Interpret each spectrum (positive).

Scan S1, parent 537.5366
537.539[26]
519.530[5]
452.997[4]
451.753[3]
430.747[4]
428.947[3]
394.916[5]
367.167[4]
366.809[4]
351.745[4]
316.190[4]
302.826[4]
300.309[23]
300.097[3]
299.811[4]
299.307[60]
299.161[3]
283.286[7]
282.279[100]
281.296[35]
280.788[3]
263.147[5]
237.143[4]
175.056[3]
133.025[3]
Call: Composition C34H69N2O2+; not identified further. This scan alone may not settle the call. It comes off at 7.5 min.

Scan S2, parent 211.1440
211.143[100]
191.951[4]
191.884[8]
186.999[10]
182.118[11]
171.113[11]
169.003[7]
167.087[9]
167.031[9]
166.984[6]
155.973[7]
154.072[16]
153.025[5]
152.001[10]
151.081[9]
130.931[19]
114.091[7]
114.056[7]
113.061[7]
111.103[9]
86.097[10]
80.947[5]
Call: Ion formula probably C11H19N2O2+. It comes off at 7.6 min.

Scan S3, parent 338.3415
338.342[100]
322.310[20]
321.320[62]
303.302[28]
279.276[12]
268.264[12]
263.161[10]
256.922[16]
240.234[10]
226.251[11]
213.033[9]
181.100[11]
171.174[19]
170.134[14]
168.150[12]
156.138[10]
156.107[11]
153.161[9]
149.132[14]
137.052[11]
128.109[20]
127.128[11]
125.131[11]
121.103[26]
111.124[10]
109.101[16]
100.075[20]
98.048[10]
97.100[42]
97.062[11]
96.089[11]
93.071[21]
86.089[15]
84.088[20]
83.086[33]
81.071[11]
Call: Composition C22H44NO+; not identified further. It comes off at 7.7 min.

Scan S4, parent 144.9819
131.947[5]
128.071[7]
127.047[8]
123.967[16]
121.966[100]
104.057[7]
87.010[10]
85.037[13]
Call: Reads as inorganic or metal-containing ion. Estimated probability 0.80. It comes off at 7.9 min.

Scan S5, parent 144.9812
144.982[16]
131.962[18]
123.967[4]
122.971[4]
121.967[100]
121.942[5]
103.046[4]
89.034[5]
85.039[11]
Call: Reads as inorganic or metal-containing ion. Estimated probability 0.80. It comes off at 8.3 min.

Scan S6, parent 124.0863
124.086[100] precursor
108.067[2] C6H8N2+•
83.060[3] C4H7N2+
80.948[1]
Call: Composition C6H10N3+; not identified further. This scan alone may not settle the call. Estimated probability 0.92. It comes off at 8.6 min.

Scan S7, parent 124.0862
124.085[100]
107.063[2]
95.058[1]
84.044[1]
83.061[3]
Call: Composition C6H10N3+; not identified further. This scan alone may not settle the call. It comes off at 9.0 min.

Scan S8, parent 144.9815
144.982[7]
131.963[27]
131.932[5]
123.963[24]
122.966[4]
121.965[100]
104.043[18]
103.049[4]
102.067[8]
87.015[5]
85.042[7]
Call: Reads as inorganic or metal-containing ion. Estimated probability 0.80. It comes off at 9.2 min.

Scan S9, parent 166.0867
157.962[4]
149.052[4]
139.118[5]
125.086[3]
125.066[4]
124.985[6]
124.087[20]
124.038[3]
121.084[10]
120.080[100]
120.048[4]
119.056[4]
107.052[5]
103.053[6] C8H7+
83.061[12]
Call: Ion C9H12NO2+, likely [M+H]+ of C9H11NO2; structure open. This scan alone may not settle the call. Estimated probability 0.85. It comes off at 9.2 min.
Candidates for C9H11NO2 [M+H]+, with the chance of each: Phenylalanine, NC(Cc1ccccc1)C(=O)O, p=32% | 2,3,5,6-tetrahydro-1H-indole-2-carboxylic acid, O=C(O)C1CC2=CCCC=C2N1, p=3% | other, p=65%

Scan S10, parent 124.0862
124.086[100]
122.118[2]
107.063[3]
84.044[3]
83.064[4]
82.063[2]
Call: Composition C6H10N3+; not identified further. This scan alone may not settle the call. It comes off at 9.4 min.

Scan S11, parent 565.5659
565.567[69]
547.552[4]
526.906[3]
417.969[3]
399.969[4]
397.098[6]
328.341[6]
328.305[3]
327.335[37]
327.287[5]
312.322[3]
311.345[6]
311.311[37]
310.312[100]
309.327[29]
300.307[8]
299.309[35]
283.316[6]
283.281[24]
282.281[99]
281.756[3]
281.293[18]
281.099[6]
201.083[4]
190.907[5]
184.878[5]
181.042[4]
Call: Composition C36H73N2O2+; not identified further. This scan alone may not settle the call. It comes off at 9.6 min.

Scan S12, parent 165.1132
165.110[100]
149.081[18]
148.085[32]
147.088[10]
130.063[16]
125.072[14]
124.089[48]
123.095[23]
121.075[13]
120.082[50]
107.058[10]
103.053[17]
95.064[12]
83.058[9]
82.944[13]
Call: Low-mass fragments fit 149.081 C7H9N4+, 121.075 C7H9N2+. No confident formula. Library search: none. It comes off at 9.9 min.

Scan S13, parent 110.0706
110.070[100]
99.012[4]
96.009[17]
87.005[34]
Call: Ion formula probably C5H8N3+. This scan alone may not settle the call. It comes off at 10.0 min.

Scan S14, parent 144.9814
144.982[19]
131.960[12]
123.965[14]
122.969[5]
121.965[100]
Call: Reads as inorganic or metal-containing ion. Estimated probability 0.80. It comes off at 10.0 min.

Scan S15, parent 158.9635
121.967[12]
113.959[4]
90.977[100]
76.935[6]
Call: Reads as inorganic or metal-containing ion. Estimated probability 0.65. It comes off at 10.0 min.

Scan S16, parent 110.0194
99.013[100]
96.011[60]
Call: Likely magnesium adduct ion: MgC2H7O2Na+. This scan alone may not settle the call. Estimated probability 0.80. It comes off at 10.0 min.

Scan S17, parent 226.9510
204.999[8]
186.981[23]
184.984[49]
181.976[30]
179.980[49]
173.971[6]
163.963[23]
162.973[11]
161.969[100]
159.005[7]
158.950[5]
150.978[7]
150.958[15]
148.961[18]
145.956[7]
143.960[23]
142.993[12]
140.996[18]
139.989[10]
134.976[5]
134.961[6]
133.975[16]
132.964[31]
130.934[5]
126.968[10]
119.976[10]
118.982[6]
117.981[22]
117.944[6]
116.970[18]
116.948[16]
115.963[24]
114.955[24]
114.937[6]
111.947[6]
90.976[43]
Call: Reads as inorganic or metal-containing ion. Estimated probability 0.65. It comes off at 10.0 min.

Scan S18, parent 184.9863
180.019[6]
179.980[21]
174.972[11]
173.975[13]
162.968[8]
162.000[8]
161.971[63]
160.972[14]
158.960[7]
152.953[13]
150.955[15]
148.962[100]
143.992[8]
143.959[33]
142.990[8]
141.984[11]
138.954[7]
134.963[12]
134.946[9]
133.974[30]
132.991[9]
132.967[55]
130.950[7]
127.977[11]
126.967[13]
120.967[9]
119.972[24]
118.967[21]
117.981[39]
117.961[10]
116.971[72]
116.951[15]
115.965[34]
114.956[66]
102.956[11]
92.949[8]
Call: Reads as inorganic or metal-containing ion. Estimated probability 0.80. It comes off at 10.0 min.

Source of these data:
Source given for the study: Homo sapiens
Acquired on: maXis
This injection: extract: SPE, 100% methanol elution; setting: anaerobic; method: C18 reverse phase, positive ESI, maXis Impact HD; strain: Propionibacterium propionicum F0230; material: culture supernatant; medium: brain heart infusion broth
Study: HMP cultures full set
Keywords: bacteria, cultures, gut
